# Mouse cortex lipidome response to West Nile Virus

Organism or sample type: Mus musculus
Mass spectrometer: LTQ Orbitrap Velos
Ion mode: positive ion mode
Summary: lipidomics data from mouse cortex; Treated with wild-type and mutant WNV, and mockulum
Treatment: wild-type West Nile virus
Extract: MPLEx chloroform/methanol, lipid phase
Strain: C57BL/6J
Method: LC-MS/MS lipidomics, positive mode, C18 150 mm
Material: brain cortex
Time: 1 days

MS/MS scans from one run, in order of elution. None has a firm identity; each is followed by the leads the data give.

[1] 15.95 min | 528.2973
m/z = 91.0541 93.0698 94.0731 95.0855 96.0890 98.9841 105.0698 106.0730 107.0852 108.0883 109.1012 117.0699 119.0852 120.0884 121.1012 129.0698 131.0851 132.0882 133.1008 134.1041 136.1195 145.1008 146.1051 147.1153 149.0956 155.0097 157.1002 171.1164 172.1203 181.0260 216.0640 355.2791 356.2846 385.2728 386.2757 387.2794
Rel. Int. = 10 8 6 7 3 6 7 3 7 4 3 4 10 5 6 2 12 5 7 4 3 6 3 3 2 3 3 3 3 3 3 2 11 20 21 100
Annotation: Neutral losses: C2H8NO4P to 387.2794. By mass alone: 145.1008 C11H13+, 133.1008 C10H13+, 131.0851 C10H11+, 121.1012 C9H13+, 119.0852 C9H11+, 107.0852 C8H11+, 105.0698 C8H9+, 95.0855 C7H11+, 93.0698 C7H9+, 91.0541 C7H7+.

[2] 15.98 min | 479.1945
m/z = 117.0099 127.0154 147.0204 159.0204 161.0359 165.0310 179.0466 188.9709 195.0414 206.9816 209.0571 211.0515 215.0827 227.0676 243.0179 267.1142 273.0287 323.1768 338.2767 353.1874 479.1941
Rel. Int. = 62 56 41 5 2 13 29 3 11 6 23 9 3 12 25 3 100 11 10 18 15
ann = - [C2H8O4P+] [C5H8O3P+] [C6H8O3P+] - [C5H10O4P+] [C6H12O4P+] - [C6H12O5P+] [C2H9O7P2+] [C7H14O5P+] [C10H12O3P+] - - [C6H13O6P2+] - [C7H15O7P2+] [C18H28O3P+ (loss of C3H9O5P)] - [C19H30O4P+ (loss of C2H7O4P)] [C21H37O8P2+ precursor]
Annotation: Ion C21H37O8P2+, likely [M+H]+ of C21H36O8P2; structure open. Estimated probability 0.81.
Structure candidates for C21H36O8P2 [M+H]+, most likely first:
- COP(=O)(OC)OCC1(CO)COP(Oc2ccc(C(C)(C)C)cc2C(C)(C)C)OC1 (in silico): 0.13
- something else: 0.87

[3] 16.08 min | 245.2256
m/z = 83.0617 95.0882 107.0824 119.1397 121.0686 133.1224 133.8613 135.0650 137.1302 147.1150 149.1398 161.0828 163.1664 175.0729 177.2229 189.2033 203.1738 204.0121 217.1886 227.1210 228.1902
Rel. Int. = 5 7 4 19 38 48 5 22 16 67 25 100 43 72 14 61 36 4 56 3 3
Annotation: Composition C18H29+; not identified further. This scan alone may not settle the call. Some main peaks are unassigned, so the spectrum may be mixed.

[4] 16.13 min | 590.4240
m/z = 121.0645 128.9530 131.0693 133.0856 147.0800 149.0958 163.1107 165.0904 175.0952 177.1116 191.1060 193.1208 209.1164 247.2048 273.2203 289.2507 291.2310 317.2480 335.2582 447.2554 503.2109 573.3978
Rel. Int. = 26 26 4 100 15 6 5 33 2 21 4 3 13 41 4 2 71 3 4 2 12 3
ann = [C8H9O+] - [C6H11O3+] - [C10H11O+] [C10H13O+] [C11H15O+] [C10H13O2+] - - - - [C12H17O3+] [C17H27O+] - - [C19H31O2+] - - - - -
Annotation: Tentatively CCCCCCCCCc1ccc(OCCOCCOCCOCCOCCOCCOCCOCCO)cc1 or a related isomer (C31H56O9, [M+NH4]+). Estimated probability 0.52.
Structure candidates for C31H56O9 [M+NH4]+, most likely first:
- CCCCCCCCCc1ccc(OCCOCCOCCOCCOCCOCCOCCOCCO)cc1: 0.32
- CCCCCCC(C)(C)c1ccc(OCCOCCOCCOCCOCCOCCOCCOCCO)cc1: 0.06
- CCC(C)CCC(CC)c1ccc(OCCOCCOCCOCCOCCOCCOCCOCCO)cc1: 0.04
- CCCCC(CCCC)c1ccc(OCCOCCOCCOCCOCCOCCOCCOCCO)cc1: 0.04
- CCCCCC(C)(CC)c1ccc(OCCOCCOCCOCCOCCOCCOCCOCCO)cc1: 0.03
- something else: 0.51

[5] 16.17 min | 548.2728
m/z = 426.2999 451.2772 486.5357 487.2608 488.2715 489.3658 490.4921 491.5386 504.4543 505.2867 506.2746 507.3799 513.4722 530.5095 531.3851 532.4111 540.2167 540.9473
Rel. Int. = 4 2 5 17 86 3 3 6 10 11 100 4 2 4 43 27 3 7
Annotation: Composition C27H44NNaO7P+; not identified further. This scan alone may not settle the call.

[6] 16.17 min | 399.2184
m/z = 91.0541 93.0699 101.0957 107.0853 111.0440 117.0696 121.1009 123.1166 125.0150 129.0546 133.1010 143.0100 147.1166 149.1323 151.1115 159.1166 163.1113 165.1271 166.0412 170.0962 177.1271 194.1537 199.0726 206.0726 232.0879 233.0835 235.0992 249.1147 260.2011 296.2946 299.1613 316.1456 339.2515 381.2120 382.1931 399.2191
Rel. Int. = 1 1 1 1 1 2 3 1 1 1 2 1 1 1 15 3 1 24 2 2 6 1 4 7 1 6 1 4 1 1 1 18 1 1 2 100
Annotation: By mass alone: 170.0962 C12H12N+, 165.1271 C11H17O+, 159.1166 C12H15+, 151.1115 C10H15O+, 147.1166 C11H15+, 133.1010 C10H13+, 121.1009 C9H13+, 117.0696 C9H9+, 111.0440 C6H7O2+, 107.0853 C8H11+, 93.0699 C7H9+. Candidate ion formulas, none certain: C24H32ClN2O+ 0.28; C22H28FN4O2+ 0.14.

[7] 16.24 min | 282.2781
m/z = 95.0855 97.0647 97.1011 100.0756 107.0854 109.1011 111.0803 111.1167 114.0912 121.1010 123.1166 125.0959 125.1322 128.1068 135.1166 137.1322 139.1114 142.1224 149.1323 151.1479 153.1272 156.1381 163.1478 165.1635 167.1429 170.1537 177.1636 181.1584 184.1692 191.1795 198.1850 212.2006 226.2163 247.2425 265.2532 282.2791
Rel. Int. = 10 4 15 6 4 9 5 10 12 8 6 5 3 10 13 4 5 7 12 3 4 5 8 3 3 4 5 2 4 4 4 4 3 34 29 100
ann = [C7H11+ (loss of C11H25NO)] [C6H9O+ (loss of C12H27N)] [C7H13+ (loss of C11H23NO)] [C5H10NO+ (loss of C13H26)] [C8H11+ (loss of C10H25NO)] [C8H13+ (loss of C10H23NO)] [C7H11O+ (loss of C11H25N)] [C8H15+ (loss of C10H21NO)] [C6H12NO+ (loss of C12H24)] [C9H13+ (loss of C9H23NO)] [C9H15+ (loss of C9H21NO)] [C8H13O+ (loss of C10H23N)] [C9H17+ (loss of C9H19NO)] [C7H14NO+ (loss of C11H22)] [C10H15+ (loss of C8H21NO)] [C10H17+ (loss of C8H19NO)] [C9H15O+ (loss of C9H21N)] [C8H16NO+ (loss of C10H20)] [C11H17+ (loss of C7H19NO)] [C11H19+ (loss of C7H17NO)] [C10H17O+ (loss of C8H19N)] [C9H18NO+ (loss of C9H18)] - [C12H21+ (loss of C6H15NO)] [C11H19O+ (loss of C7H17N)] [C10H20NO+ (loss of C8H16)] - [C12H21O+ (loss of C6H15N)] [C11H22NO+ (loss of C7H14)] - [C12H24NO+ (loss of C6H12)] [C13H26NO+ (loss of C5H10)] [C14H28NO+ (loss of C4H8)] [C18H31+ (loss of H2O + NH3)] [C18H33O+ (loss of NH3)] [C18H36NO+ precursor]
Annotation: Tentatively the lipid FA 18:1 amide (C18H35NO, [M+H]+). Estimated probability 0.50.

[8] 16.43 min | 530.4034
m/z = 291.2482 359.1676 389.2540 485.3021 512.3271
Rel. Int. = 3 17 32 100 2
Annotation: Best ion formula, uncertain: C29H56NO7+. This scan alone may not settle the call. Some main peaks are unassigned, so the spectrum may be mixed.

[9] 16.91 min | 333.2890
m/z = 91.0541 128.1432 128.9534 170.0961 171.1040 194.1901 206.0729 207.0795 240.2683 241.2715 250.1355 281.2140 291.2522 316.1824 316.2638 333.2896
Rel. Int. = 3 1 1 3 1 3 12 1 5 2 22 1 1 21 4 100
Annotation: Neutral losses: NH3 to 316.2638. By mass alone: 128.1432 C8H18N+, 91.0541 C7H7+.

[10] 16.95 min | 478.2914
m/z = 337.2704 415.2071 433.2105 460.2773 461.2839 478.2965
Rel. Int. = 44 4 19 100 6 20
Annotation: Composition C23H45NO7P+; not identified further. This scan alone may not settle the call.

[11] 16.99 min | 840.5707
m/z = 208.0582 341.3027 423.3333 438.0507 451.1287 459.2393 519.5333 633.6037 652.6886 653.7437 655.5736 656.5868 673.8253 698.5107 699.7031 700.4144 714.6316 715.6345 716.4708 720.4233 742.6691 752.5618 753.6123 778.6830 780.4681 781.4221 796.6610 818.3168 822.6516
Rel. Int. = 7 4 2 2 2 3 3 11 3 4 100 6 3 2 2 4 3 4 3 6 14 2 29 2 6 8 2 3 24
ann = - - - - - - - - - - - - - - - [C36H63NO10P+ (loss of C10H20)] - - - - - - - - - - - - -
Annotation: Likely the lipid PS 40:4 (C46H82NO10P, [M+H]+). Estimated probability 0.74.

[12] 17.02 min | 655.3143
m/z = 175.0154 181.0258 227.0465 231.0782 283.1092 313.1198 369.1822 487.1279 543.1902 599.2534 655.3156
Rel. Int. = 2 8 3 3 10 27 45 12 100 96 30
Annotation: Neutral losses: C4H8 to 599.2534. Candidate ion formulas, none certain: C40H44N2NaO5+ 0.17.

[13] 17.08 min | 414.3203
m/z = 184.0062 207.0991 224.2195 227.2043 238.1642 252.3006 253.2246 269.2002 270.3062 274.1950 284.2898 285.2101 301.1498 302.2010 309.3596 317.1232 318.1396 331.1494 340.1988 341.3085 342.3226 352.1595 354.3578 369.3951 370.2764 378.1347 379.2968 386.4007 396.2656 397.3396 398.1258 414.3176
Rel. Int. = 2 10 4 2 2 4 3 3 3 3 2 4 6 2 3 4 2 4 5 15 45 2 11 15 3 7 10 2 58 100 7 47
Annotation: Composition C23H44NO5+; not identified further. This scan alone may not settle the call. Some main peaks are unassigned, so the spectrum may be mixed.

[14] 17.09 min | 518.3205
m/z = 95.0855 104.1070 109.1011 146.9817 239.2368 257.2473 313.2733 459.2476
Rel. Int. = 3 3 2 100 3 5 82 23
ann = - - - [C2H5NaO4P+] - [C16H33O2+] [C19H37O3+] [C21H41NaO7P+ (loss of C3H9N)]
Annotation: Tentatively the lipid LPC 16:0 (C24H50NO7P, [M+Na]+). Estimated probability 0.64.

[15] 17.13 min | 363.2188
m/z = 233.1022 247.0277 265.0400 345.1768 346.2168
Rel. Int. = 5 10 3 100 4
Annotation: Composition C21H32ClN2O+; not identified further. This scan alone may not settle the call. Some main peaks are unassigned, so the spectrum may be mixed.

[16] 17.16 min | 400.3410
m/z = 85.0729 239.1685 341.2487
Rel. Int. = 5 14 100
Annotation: Best ion formula, uncertain: C23H46NO4+. Some main peaks are unassigned, so the spectrum may be mixed.
